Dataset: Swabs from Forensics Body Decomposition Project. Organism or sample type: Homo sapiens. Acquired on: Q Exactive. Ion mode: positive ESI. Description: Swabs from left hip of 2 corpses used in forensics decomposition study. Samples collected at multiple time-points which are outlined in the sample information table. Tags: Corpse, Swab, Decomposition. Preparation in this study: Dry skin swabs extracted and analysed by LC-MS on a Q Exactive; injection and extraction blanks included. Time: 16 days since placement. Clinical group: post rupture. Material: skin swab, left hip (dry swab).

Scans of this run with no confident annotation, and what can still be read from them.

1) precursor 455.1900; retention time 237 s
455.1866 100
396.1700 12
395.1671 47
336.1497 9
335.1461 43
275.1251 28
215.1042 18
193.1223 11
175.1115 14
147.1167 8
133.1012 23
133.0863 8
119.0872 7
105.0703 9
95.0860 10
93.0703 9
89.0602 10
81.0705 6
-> C20H32NaO10+; most likely C20H32O10 as [M+Na]+. No structure assigned. Estimated probability 0.78.
Peaks:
81.0705: C6H9+
89.0602: C4H9O2+
93.0703: C7H9+
95.0860: C7H11+
105.0703: C8H9+
147.1167: C11H15+
175.1115: C12H15O+
193.1223: C12H17O2+
215.1042: C12H16NaO2+
275.1251: C14H20NaO4+ (C6H12O6 lost)
335.1461: C16H24NaO6+ (C4H8O4 lost)
395.1671: C18H28NaO8+ (C2H4O2 lost)
455.1866: C20H32NaO10+ (precursor)
Possible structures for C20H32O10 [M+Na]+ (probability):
5,6,7,8-tetraacetyloxydodecanoic acid, CCCCC(OC(C)=O)C(OC(C)=O)C(OC(C)=O)C(CCCC(=O)O)OC(C)=O 0.20
not listed 0.80

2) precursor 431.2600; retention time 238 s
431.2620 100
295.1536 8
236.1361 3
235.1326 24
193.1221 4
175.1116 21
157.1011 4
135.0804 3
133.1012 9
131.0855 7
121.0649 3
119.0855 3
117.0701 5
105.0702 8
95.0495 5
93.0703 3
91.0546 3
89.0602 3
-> Low-mass fragments fit 157.1011 C12H13+, 131.0855 C10H11+, 119.0855 C9H11+, 117.0701 C9H9+, 105.0702 C8H9+, 95.0495 C6H7O+, 93.0703 C7H9+, 91.0546 C7H7+, 89.0602 C4H9O2+.

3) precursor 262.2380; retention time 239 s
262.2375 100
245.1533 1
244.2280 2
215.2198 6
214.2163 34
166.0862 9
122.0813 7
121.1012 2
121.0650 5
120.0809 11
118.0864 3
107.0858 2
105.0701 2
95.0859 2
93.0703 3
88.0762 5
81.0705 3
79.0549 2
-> Ion formula probably C14H32NO3+. Estimated probability 0.66.
Peaks:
79.0549: C6H7+ (C8H25NO3 lost)
81.0705: C6H9+ (C8H23NO3 lost)
88.0762: C4H10NO+ (C10H22O2 lost)
93.0703: C7H9+ (C7H23NO3 lost)
95.0859: C7H11+ (C7H21NO3 lost)
105.0701: C8H9+ (C6H23NO3 lost)
107.0858: C8H11+ (C6H21NO3 lost)
118.0864: C5H12NO2+ (C9H20O lost)
121.1012: C9H13+ (C5H19NO3 lost)
122.0813: C4H12NO3+ (C10H20 lost)
214.2163: C13H28NO+ (CH4O2 lost)
244.2280: C14H30NO2+ (H2O lost)
262.2375: C14H32NO3+ (precursor)

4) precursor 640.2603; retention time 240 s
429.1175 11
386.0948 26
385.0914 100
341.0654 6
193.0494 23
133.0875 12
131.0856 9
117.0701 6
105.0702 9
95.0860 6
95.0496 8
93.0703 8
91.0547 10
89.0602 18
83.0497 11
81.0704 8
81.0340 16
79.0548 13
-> Low-mass fragments fit 131.0856 C10H11+, 117.0701 C9H9+, 105.0702 C8H9+, 95.0860 C7H11+, 95.0496 C6H7O+, 93.0703 C7H9+, 91.0547 C7H7+, 89.0602 C4H9O2+, 83.0497 C5H7O+, 81.0704 C6H9+, 81.0340 C5H5O+, 79.0548 C6H7+. Often a marker: 89.0602 (polyethylene glycol unit); isomers are possible.

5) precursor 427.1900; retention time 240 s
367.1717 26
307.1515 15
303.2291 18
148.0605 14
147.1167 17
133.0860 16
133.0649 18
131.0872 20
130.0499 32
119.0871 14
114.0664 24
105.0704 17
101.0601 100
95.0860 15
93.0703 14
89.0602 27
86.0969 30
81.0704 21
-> Neutral losses: C2H4O2 to 367.1717. Low-mass fragments fit 147.1167 C11H15+, 130.0499 C5H8NO3+, 105.0704 C8H9+, 101.0601 C5H9O2+, 95.0860 C7H11+, 93.0703 C7H9+, 89.0602 C4H9O2+, 86.0969 C5H12N+, 81.0704 C6H9+. Often a marker: 89.0602 (polyethylene glycol unit), 86.0969 (leucine or isoleucine immonium); isomers are possible.

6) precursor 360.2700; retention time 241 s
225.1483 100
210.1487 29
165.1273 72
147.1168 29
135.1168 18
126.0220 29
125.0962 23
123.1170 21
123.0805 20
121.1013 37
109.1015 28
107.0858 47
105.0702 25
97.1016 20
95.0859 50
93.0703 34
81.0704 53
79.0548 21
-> Low-mass fragments fit 147.1168 C11H15+, 135.1168 C10H15+, 123.1170 C9H15+, 121.1013 C9H13+, 109.1015 C8H13+, 107.0858 C8H11+, 105.0702 C8H9+, 97.1016 C7H13+, 95.0859 C7H11+, 93.0703 C7H9+, 81.0704 C6H9+, 79.0548 C6H7+.

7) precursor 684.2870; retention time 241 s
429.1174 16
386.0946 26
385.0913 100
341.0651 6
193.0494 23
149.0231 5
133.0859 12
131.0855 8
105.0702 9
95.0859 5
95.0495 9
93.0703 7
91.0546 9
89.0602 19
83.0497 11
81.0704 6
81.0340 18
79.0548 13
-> Low-mass fragments fit 131.0855 C10H11+, 105.0702 C8H9+, 95.0859 C7H11+, 95.0495 C6H7O+, 93.0703 C7H9+, 91.0546 C7H7+, 89.0602 C4H9O2+, 83.0497 C5H7O+, 81.0704 C6H9+, 81.0340 C5H5O+, 79.0548 C6H7+. Often a marker: 89.0602 (polyethylene glycol unit); isomers are possible.

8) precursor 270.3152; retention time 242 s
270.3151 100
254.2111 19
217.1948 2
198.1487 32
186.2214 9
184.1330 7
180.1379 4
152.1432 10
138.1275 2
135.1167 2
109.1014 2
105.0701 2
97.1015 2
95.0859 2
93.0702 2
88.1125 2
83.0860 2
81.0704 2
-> Ion formula probably C18H40N+.

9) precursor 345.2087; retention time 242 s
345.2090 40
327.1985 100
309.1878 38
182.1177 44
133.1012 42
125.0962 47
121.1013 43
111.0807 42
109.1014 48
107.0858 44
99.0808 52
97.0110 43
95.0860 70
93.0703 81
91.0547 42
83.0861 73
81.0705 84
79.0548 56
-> Neutral losses: H2O to 327.1985, 2 H2O to 309.1878. Low-mass fragments fit 121.1013 C9H13+, 109.1014 C8H13+, 107.0858 C8H11+, 99.0808 C6H11O+, 95.0860 C7H11+, 93.0703 C7H9+, 91.0547 C7H7+, 83.0861 C6H11+, 81.0705 C6H9+, 79.0548 C6H7+. Often a marker: 91.0547 (benzyl or tropylium); isomers are possible.

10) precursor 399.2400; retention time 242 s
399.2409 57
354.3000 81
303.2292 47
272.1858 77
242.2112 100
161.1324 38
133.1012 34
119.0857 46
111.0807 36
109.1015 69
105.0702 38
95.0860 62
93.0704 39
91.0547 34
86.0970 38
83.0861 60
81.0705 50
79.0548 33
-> Low-mass fragments fit 161.1324 C12H17+, 119.0857 C9H11+, 109.1015 C8H13+, 105.0702 C8H9+, 95.0860 C7H11+, 93.0704 C7H9+, 91.0547 C7H7+, 86.0970 C5H12N+, 83.0861 C6H11+, 81.0705 C6H9+, 79.0548 C6H7+. Often a marker: 91.0547 (benzyl or tropylium), 86.0970 (leucine or isoleucine immonium); isomers are possible.

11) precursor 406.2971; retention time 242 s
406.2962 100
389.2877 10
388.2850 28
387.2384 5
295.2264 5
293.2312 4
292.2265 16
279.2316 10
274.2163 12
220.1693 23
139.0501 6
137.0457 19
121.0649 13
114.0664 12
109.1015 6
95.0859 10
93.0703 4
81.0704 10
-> Ion formula probably C24H40NO4+. This scan alone may not settle the call. Estimated probability 0.68.
Peaks:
81.0704: C6H9+
93.0703: C7H9+
95.0859: C7H11+
109.1015: C8H13+
121.0649: C8H9O+
220.1693: C14H22NO+ (C10H18O3 lost)
274.2163: C18H28NO+ (C6H12O3 lost)
279.2316: C18H31O2+ (C6H9NO2 lost)
292.2265: C18H30NO2+ (C6H10O2 lost)
295.2264: C18H31O3+ (C6H9NO lost)
388.2850: C24H38NO3+ (H2O lost)
406.2962: C24H40NO4+ (precursor)

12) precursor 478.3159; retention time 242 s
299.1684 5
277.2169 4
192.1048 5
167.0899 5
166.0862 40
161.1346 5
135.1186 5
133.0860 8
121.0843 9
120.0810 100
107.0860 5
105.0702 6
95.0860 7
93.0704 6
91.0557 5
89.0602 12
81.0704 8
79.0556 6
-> C27H44NO6+; most likely C27H43NO6 as [M+H]+. No structure assigned. Estimated probability 0.77.
Peaks:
81.0704: C6H9+
93.0704: C7H9+
95.0860: C7H11+
105.0702: C8H9+
107.0860: C8H11+
120.0810: C8H10N+
166.0862: C9H12NO2+
277.2169: C18H29O2+

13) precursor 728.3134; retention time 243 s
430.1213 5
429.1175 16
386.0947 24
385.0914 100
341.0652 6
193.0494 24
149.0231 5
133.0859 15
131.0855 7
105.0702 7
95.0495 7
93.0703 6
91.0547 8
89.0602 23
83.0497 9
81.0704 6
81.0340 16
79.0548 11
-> C34H50NO16+; most likely C34H46O16 as [M+NH4]+. No structure assigned. Estimated probability 0.83.
Peaks:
79.0548: C6H7+
81.0340: C5H5O+
81.0704: C6H9+
83.0497: C5H7O+
89.0602: C4H9O2+
91.0547: C7H7+
93.0703: C7H9+
95.0495: C6H7O+
105.0702: C8H9+
131.0855: C10H11+
149.0231: C8H5O3+
193.0494: C10H9O4+
341.0652: C18H13O7+
385.0914: C20H17O8+
Possible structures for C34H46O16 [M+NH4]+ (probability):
O=C(OCCOCCOCCOCCO)c1ccc(C(=O)OCCOC(=O)c2ccc(C(=O)OCCOCCOCCOCCO)cc2)cc1 (in silico) 0.10
O=C(OCCOCCOCCOCCO)c1cccc(C(=O)OCCOC(=O)c2cccc(C(=O)OCCOCCOCCOCCO)c2)c1 (in silico) 0.03
not listed 0.87

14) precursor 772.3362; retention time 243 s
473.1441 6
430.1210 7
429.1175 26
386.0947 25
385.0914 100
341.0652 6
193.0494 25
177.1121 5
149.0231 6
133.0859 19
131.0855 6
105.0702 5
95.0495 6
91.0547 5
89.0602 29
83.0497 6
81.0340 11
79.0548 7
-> Ion formula probably C36H54NO17+. Estimated probability 0.59.
Peaks:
79.0548: C6H7+
81.0340: C5H5O+
83.0497: C5H7O+
89.0602: C4H9O2+
91.0547: C7H7+
95.0495: C6H7O+
105.0702: C8H9+
131.0855: C10H11+
149.0231: C8H5O3+
177.1121: C8H17O4+
193.0494: C10H9O4+
341.0652: C18H13O7+
385.0914: C20H17O8+
Possible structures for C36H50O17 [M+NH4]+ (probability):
O=C(OCCOCCOCCOCCO)c1ccc(C(=O)OCCOCCOC(=O)c2ccc(C(=O)OCCOCCOCCOCCO)cc2)cc1 (in silico) 0.10
not listed 0.90

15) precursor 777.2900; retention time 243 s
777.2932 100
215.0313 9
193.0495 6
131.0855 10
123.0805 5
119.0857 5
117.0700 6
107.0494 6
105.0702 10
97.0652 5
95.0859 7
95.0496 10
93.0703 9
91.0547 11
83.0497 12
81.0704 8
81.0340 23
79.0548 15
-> Low-mass fragments fit 131.0855 C10H11+, 119.0857 C9H11+, 117.0700 C9H9+, 105.0702 C8H9+, 97.0652 C6H9O+, 95.0859 C7H11+, 95.0496 C6H7O+, 93.0703 C7H9+, 91.0547 C7H7+, 83.0497 C5H7O+, 81.0704 C6H9+, 81.0340 C5H5O+, 79.0548 C6H7+. Often a marker: 91.0547 (benzyl or tropylium); isomers are possible.
